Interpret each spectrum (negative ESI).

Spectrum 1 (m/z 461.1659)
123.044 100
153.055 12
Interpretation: Ion formula C20H29O12-; adduct and structure open.

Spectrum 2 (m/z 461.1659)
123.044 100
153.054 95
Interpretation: Ion formula C20H29O12-; adduct and structure open. A better scan would help confirm this.

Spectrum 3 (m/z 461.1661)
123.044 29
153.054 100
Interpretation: Ion formula C20H29O12-; adduct and structure open. A better scan would help confirm this.

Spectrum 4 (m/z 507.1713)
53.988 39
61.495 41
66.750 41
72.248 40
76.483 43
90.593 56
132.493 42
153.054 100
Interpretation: Ion formula C21H31O14-; adduct and structure open. This ion alone may not settle the call. Much of the strong signal is not assigned to this ion.

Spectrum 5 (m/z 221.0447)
190.998 37
205.999 4
206.021 100 C10H6O5-•
221.045 10 C11H9O5- precursor
Interpretation: [M-H]- of C11H10O5; a weak lead is Isofraxidin, COc1cc2ccc(=O)oc2c(OC)c1O or something close to it.
Structure candidates for C11H10O5 [M-H]-, most likely first: Fraxidin, COc1cc2ccc(=O)oc2c(O)c1OC: 30% | Isofraxidin, COc1cc2ccc(=O)oc2c(OC)c1O: 13% | reticulol, COc1c(O)cc2cc(C)oc(=O)c2c1O: 11% | 7-hydroxy-3,8-dimethoxychromen-2-one, COc1cc2ccc(O)c(OC)c2oc1=O: 4% | none of these: 42%

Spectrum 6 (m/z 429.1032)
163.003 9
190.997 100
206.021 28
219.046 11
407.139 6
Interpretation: Ion formula C18H21O12-; adduct and structure open.

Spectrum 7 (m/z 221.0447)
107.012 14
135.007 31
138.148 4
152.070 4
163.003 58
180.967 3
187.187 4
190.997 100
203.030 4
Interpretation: Ion formula C11H9O5-; adduct and structure open.

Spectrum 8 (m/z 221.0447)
190.997 38
206.021 100 C10H6O5-•
219.041 6
221.045 3
Interpretation: [M-H]- of C11H10O5; a weak lead is Isofraxidin, COc1cc2ccc(=O)oc2c(OC)c1O or something close to it.
Structure candidates for C11H10O5 [M-H]-, most likely first: Fraxidin, COc1cc2ccc(=O)oc2c(O)c1OC: 30% | Isofraxidin, COc1cc2ccc(=O)oc2c(OC)c1O: 8% | 7-hydroxy-3,8-dimethoxychromen-2-one, COc1cc2ccc(O)c(OC)c2oc1=O: 5% | Leptodactylone, COc1cc(OC)c2ccc(=O)oc2c1O: 3% | none of these: 54%

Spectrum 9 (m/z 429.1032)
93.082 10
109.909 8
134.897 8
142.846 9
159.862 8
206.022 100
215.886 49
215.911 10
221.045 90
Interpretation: Tentative composition C18H21O12-.

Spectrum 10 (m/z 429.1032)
76.103 11
206.021 64 C10H6O5-•
215.898 50
221.045 100 C11H9O5-
281.087 11 C10H17O9-
Interpretation: Ion C18H21O12-, likely [M+HCOO]- of C17H20O10; structure open.
Structure candidates for C17H20O10 [M+HCOO]-, most likely first: Calycanthoside, COc1cc2ccc(=O)oc2c(OC)c1OC1OC(CO)C(O)C(O)C1O: 30% | none of these: 70%

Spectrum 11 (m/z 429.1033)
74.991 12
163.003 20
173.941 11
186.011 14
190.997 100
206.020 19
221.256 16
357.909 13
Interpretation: Ion formula C18H21O12-; adduct and structure open.

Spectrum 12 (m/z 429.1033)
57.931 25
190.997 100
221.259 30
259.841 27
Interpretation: Tentative composition C18H21O12-. A better scan would help confirm this.

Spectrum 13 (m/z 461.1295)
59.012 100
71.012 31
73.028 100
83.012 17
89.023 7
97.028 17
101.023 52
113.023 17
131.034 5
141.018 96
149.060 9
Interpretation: Tentative composition C19H25O13-.

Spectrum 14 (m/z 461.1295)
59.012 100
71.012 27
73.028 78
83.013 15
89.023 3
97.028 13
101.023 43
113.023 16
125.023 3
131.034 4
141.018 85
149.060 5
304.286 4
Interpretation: Tentative composition C19H25O13-.

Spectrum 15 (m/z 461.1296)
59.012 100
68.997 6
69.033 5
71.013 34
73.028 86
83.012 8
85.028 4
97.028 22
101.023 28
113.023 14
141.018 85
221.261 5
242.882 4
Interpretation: Tentative composition C19H25O13-.

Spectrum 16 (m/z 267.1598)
127.873 62
163.113 82 C11H15O-
203.144 100 C14H19O- (loss of CH2O2 + H2O)
205.159 80 C14H21O- (loss of CH2O3)
221.243 66
221.263 63
252.719 62
Interpretation: Tentative composition C15H23O4-.

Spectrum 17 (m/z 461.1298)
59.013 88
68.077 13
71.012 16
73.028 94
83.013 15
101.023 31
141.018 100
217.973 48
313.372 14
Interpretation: Tentative composition C19H25O13-.

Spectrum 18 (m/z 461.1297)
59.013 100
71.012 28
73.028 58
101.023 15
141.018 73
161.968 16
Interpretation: Tentative composition C19H25O13-.

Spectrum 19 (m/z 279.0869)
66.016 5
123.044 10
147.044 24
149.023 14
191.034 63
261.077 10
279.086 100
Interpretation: Ion C14H15O6-, likely [M-H]- of C14H16O6; structure open.

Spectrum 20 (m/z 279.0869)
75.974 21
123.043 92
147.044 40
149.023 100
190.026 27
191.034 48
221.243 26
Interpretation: Ion C14H15O6-, likely [M-H]- of C14H16O6; structure open.

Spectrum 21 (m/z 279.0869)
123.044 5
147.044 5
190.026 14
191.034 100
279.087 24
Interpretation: Ion C14H15O6-, likely [M-H]- of C14H16O6; structure open.

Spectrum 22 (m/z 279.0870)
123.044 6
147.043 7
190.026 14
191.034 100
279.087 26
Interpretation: Ion C14H15O6-, likely [M-H]- of C14H16O6; structure open.

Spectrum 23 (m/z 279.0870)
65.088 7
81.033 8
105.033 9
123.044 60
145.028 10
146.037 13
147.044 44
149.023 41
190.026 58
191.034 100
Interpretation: Ion C14H15O6-, likely [M-H]- of C14H16O6; structure open.

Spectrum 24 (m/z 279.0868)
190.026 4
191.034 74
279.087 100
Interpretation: Ion C14H15O6-, likely [M-H]- of C14H16O6; structure open.

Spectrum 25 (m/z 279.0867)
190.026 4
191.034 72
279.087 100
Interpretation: Ion C14H15O6-, likely [M-H]- of C14H16O6; structure open.

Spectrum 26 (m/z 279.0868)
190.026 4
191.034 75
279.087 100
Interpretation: Ion C14H15O6-, likely [M-H]- of C14H16O6; structure open.

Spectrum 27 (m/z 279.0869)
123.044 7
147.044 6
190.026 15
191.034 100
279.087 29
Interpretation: Ion C14H15O6-, likely [M-H]- of C14H16O6; structure open.

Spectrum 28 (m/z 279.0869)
190.026 3
191.034 73 C10H7O4- (loss of C4H8O2)
279.087 100 C14H15O6- precursor
Interpretation: Ion C14H15O6-, likely [M-H]- of C14H16O6; structure open.

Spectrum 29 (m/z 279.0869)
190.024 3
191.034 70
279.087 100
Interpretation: Ion C14H15O6-, likely [M-H]- of C14H16O6; structure open.
